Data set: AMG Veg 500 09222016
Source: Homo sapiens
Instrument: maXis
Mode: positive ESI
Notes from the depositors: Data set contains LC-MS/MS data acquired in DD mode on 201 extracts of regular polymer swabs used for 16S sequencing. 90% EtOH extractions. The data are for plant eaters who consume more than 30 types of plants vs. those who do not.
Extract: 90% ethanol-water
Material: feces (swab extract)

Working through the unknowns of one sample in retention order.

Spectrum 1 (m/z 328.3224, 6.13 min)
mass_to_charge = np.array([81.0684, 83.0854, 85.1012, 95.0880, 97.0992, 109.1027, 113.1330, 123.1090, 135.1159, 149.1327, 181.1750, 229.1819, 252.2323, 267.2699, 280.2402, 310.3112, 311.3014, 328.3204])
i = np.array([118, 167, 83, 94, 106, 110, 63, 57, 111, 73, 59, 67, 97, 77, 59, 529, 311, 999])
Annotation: Assigned ions: 310.3112 C20H40NO+, 135.1159 C10H15+, 83.0854 C6H11+. Ion formula C20H42NO2+; adduct and structure open.

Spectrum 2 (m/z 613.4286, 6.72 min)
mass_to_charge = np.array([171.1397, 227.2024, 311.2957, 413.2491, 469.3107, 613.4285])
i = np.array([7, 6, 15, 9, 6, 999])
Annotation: Best ion formula, uncertain: C32H62NaO9+. Another ion of the same compound would help confirm this.

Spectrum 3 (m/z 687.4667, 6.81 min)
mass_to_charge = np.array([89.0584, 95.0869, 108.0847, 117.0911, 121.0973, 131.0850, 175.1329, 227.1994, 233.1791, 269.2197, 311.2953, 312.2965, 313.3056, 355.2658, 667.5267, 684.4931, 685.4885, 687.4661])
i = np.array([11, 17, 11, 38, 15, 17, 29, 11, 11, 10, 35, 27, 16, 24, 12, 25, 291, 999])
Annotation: Fragments with one fitting formula: 131.0850 C10H11+, 121.0973 C4H13N2O2+, 117.0911 C6H13O2+.

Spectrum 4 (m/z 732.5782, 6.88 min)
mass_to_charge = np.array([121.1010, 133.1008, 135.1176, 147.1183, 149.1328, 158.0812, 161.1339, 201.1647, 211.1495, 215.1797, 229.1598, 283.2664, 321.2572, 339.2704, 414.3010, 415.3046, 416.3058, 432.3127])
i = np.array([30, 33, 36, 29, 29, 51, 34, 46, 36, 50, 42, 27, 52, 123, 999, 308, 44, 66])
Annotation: Ion C44H78NO7+, likely [M+H]+ of C44H77NO7; structure open. (p = 0.87).
Structure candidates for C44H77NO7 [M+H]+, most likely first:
CCCCCCC(O)CCCCCCCCCCC(=O)OC1CCC2(C)C(CCC3C2CC(O)C2(C)C(C(C)CCC(=O)NCC(=O)O)CCC32)C1 (in silico), p=0.17
CCCCCCCCCCCCCCCC(O)CC(=O)OC1CCC2(C)C(CCC3C2CC(O)C2(C)C(C(C)CCC(=O)NCC(=O)O)CCC32)C1 (in silico), p=0.04
something else, p=0.79

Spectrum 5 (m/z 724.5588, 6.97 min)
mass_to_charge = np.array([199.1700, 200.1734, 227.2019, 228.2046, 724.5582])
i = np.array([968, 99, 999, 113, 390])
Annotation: Ion formula C38H78NO11+; adduct and structure open. A better scan would help confirm this.

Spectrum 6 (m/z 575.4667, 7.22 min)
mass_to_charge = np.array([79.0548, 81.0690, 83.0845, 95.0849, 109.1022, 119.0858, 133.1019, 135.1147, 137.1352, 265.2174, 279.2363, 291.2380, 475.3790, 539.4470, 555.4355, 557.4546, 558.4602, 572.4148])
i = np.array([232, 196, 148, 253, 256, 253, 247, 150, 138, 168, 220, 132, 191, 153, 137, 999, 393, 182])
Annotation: Best ion formula, uncertain: C36H63O5+. (p = 0.80)

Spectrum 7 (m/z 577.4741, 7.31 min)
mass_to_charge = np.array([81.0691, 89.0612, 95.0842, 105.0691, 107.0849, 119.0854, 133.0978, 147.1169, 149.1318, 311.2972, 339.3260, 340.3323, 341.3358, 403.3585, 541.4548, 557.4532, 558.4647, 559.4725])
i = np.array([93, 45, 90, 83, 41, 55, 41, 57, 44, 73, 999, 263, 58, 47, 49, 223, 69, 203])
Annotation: Ranked ion formulas (unconfirmed): C38H61N2O2+ (score 0.25, explains 55%). Fragments with one fitting formula: 147.1169 C11H15+, 119.0854 C9H11+, 105.0691 C8H9+, 81.0691 C6H9+.

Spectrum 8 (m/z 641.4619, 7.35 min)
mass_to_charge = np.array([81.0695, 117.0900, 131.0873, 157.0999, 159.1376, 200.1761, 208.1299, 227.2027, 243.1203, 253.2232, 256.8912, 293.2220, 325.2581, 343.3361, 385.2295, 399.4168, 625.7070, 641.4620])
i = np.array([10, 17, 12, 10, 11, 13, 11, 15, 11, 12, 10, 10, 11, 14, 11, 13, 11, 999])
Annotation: Best ion formula, uncertain: C34H66NaO9+. A better scan would help confirm this.

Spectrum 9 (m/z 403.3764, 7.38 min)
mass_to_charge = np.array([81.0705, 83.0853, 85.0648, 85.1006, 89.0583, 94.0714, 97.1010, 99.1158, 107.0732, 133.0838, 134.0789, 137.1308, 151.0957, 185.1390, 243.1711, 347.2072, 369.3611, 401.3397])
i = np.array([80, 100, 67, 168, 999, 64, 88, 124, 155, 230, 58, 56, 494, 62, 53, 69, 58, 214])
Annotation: Ion formula C24H51O4+; adduct and structure open. A better scan would help confirm this.

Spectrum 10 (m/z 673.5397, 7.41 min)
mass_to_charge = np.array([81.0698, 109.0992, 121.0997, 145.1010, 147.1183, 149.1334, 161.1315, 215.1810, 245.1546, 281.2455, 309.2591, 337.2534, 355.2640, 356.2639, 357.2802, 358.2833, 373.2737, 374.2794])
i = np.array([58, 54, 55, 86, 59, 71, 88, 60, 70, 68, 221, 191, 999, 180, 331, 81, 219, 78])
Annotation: [M+H]+ of C42H72O6; a weak lead is CCCCCCCCC=CCCCCCCCC(=O)OC1CCC2(C)C(C1)CC(O)C1C2CC(O)C2(C)C(C(C)CCC(=O)O)CCC12 or something close to it. Class: Steroids and steroid derivatives. (p = 0.69)

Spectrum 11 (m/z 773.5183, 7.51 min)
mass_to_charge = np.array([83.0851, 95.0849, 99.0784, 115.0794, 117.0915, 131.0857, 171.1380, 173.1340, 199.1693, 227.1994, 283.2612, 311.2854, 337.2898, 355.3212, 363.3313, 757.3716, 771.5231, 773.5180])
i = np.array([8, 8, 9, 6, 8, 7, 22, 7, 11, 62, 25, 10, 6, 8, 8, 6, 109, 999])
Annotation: Fragments with one fitting formula: 171.1380 C10H19O2+, 131.0857 C10H11+, 117.0915 C6H13O2+, 95.0849 C7H11+, 83.0851 C6H11+.

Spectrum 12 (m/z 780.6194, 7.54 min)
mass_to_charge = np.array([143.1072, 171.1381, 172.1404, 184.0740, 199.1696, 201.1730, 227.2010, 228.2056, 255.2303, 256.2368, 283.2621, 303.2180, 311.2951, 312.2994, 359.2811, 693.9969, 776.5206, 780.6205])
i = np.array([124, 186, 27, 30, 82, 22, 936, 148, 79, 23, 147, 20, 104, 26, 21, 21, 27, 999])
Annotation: Fragment formulas: 227.2010 C14H27O2+, 171.1381 C10H19O2+. Best ion formula, uncertain: C42H86NO11+. (p = 0.57).
Structure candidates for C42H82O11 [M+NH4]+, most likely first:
CCCCCCCCCCCCCC(=O)OCCOCCOCCOCCOCCOCCOCCOCCOC(=O)CCCCCCCCCCC (in silico), p=0.14
something else, p=0.86

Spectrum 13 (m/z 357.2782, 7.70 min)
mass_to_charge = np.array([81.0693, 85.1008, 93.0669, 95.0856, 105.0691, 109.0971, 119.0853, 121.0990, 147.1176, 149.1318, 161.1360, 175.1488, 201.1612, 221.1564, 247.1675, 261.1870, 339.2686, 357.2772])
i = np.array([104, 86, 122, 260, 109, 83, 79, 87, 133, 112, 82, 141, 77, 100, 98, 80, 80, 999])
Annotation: Fragments: 175.1488 C13H19+, 95.0856 C7H11+. Best ion formula, uncertain: C24H37O2+. Possibly formed in the source.

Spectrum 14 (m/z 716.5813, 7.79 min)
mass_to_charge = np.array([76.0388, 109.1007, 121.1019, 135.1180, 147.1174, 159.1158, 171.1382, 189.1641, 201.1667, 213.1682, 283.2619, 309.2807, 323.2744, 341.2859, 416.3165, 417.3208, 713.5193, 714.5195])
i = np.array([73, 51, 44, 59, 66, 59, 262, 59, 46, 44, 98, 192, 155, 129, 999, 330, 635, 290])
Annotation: Ion C44H78NO6+, likely [M+H]+ of C44H77NO6; structure open.

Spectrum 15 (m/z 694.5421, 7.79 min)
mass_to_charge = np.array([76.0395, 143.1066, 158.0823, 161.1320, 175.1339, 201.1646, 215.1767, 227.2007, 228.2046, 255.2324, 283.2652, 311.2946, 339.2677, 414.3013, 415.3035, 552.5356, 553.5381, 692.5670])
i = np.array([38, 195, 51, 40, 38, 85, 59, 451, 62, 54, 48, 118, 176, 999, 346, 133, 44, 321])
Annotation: Main product ions: 414.3013 C26H40NO3+, 339.2677 C24H35O+, 227.2007 C14H27O2+, 143.1066 C8H15O2+. [M+H-H2O]+ of C44H73NO6; a weak lead is CCCCCC=CCC=CCCCCCCCC(=O)OC1CCC2(C)C(CCC3C2CC(O)C2(C)C(C(C)CCC(=O)NCC(=O)O)CCC32)C1 or something close to it. (p = 0.58).
Structure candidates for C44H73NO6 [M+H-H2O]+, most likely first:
CCCCCC=CCC=CCCCCCCCC(=O)OC1CCC2(C)C(CCC3C2CC(O)C2(C)C(C(C)CCC(=O)NCC(=O)O)CCC32)C1, p=0.58
something else, p=0.42

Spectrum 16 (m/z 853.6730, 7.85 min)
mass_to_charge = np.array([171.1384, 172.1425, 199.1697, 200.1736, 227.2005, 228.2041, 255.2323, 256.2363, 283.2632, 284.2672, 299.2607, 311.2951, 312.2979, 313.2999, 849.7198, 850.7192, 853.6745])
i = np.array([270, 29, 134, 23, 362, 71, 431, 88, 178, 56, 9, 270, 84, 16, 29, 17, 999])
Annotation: Best ion formula, uncertain: C48H94NaO10+. Another ion of the same compound would help confirm this. (p = 0.71)

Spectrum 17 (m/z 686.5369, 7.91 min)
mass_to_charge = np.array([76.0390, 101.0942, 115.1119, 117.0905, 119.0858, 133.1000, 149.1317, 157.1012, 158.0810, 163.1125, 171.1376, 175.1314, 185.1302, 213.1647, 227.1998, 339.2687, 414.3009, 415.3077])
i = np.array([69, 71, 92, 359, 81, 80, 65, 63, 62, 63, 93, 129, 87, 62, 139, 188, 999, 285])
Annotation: Fragments: 414.3009 C26H40NO3+, 339.2687 C24H35O+, 227.1998 C14H27O2+, 117.0905 C6H13O2+. Best ion formula, uncertain: C42H72NO6+. (p = 0.57).
Structure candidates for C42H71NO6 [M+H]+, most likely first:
CCCCCCC=CCCCCCCCC(=O)OC1CCC2(C)C(CCC3C2CC(O)C2(C)C(C(C)CCC(=O)NCC(=O)O)CCC32)C1, p=0.15
something else, p=0.85

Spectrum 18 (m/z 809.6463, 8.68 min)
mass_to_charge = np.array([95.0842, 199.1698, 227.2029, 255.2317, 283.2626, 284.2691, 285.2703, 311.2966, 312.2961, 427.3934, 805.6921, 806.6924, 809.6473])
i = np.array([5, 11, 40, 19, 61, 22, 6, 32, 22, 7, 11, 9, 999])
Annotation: Best ion formula, uncertain: C46H90NaO9+. Another ion of the same compound would help confirm this.

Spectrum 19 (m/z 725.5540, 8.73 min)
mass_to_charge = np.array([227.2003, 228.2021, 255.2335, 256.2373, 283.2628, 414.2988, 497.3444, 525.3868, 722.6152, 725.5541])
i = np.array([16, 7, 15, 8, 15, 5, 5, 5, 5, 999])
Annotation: Fragments: 497.3444 C26H50NaO7+, 283.2628 C18H35O2+, 227.2003 C14H27O2+. [M+Na]+ of C40H78O9; a weak lead is CCCCCCCCCCCCCCCC(=O)OCCOCCOCCOCCOCCOCCOC(=O)CCCCCCCCCCC or something close to it. (p = 0.52)

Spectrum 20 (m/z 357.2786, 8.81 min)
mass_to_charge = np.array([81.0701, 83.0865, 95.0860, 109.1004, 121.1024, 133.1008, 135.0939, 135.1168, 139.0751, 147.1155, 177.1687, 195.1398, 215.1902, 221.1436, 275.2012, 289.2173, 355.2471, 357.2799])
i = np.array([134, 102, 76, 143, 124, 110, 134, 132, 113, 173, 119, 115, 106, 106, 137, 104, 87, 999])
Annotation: Fragments: 275.2012 C18H27O2+, 135.1168 C10H15+, 109.1004 C8H13+, 81.0701 C6H9+. Best ion formula, uncertain: C24H37O2+.

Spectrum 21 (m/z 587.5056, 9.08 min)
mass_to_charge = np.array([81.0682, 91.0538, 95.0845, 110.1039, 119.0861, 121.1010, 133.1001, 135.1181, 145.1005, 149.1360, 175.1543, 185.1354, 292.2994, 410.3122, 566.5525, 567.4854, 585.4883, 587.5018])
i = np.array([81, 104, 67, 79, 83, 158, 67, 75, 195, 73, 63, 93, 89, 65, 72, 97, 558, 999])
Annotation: Best ion formula, uncertain: C38H67O4+.

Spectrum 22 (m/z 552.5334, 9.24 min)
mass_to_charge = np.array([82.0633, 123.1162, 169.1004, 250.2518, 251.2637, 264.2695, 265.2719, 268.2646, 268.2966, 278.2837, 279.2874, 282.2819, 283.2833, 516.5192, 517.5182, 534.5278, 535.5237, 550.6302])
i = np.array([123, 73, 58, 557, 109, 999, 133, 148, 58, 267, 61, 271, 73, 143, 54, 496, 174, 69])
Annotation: Best ion formula, uncertain: C35H70NO3+. A better scan would help confirm this. (p = 0.55)

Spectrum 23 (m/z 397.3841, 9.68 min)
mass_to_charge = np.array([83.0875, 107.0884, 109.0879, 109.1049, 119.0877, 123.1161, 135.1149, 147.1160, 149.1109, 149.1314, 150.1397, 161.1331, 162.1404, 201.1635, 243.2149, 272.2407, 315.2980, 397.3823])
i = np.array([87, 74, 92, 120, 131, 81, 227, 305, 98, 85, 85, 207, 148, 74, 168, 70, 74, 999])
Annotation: Ion formula C29H49+; adduct and structure open.

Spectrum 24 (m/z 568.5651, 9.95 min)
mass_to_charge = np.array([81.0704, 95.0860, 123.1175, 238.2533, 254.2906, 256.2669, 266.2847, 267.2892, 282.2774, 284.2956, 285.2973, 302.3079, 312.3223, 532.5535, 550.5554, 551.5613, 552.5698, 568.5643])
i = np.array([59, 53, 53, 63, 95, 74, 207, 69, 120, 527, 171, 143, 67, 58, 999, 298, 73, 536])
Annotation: Probably Cer 36:0;O2, C36H73NO3, as [M+H]+. (p = 0.86)

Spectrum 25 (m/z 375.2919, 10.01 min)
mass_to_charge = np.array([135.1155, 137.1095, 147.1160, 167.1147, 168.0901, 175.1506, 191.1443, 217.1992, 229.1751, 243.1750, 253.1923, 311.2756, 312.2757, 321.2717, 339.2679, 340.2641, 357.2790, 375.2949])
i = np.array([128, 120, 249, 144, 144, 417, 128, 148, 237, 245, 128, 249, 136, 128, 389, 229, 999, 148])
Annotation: Neutral losses: CH2O2 + H2O to 311.2756. Fragments with one fitting formula: 147.1160 C11H15+.
